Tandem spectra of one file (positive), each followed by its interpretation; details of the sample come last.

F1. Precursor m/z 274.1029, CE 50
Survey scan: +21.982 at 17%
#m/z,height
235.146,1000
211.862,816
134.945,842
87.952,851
Ion formula C10H16N3O6+; adduct and structure open. A better scan would help confirm this. Much of the strong signal is not assigned to this ion. It comes off at 12.2 min.

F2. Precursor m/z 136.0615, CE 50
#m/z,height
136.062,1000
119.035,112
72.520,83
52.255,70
Ion formula C5H6N5+; adduct and structure open. A better scan would help confirm this. It comes off at 12.2 min.

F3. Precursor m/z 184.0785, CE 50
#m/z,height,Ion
113.108,634,
86.096,330,C5H12N+ loss of C4H2OS
72.081,1000,C4H10N+
57.033,246,C3H5O+
C9H14NOS+; most likely C9H13NOS as [M+H]+. No structure assigned. A better scan would help confirm this. The spectrum may be mixed. It comes off at 12.2 min.

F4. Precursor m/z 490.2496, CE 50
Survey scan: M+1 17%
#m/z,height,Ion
260.196,436,C12H26N3O3+
86.097,874,C5H12N+
84.081,1000,C5H10N+
74.897,388,
71.884,404,
Ion formula C20H36N5O9+; adduct and structure open. Class: Polypeptides. A better scan would help confirm this. It comes off at 12.2 min.

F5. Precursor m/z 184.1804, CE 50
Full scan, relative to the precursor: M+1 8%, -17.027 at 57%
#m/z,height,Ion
144.429,361,
113.107,1000,C6H13N2+ loss of C4H9N
78.303,404,
72.081,813,C4H10N+
44.274,446,
Ion formula C10H22N3+; adduct and structure open. It comes off at 12.2 min.

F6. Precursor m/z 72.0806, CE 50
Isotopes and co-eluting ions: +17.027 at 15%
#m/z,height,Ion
72.081,1000,C4H10N+ precursor
65.834,60,
55.054,399,C4H7+ loss of NH3
48.631,63,
44.487,58,
44.320,69,
Ion formula C4H10N+; adduct and structure open. A better scan would help confirm this. It comes off at 12.2 min.

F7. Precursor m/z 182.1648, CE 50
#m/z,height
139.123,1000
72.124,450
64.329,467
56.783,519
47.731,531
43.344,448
Ion formula C10H20N3+; adduct and structure open. A better scan would help confirm this. Much of the strong signal is not assigned to this ion. It comes off at 12.2 min.

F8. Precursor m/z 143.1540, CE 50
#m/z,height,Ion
100.112,1000,C6H14N+ loss of C2H5N
75.902,171,
72.081,466,C4H10N+ loss of C4H9N
59.745,171,
56.877,183,
C8H19N2+; most likely C8H18N2 as [M+H]+. No structure assigned. It comes off at 12.2 min.

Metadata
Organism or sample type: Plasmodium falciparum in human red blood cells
Acquired on: Thermo Orbitrap Exploris 240
Health: infected
Strain: PfD7-GFP
Dose: 41 µM
Material: red blood cells
Time: 8 h
This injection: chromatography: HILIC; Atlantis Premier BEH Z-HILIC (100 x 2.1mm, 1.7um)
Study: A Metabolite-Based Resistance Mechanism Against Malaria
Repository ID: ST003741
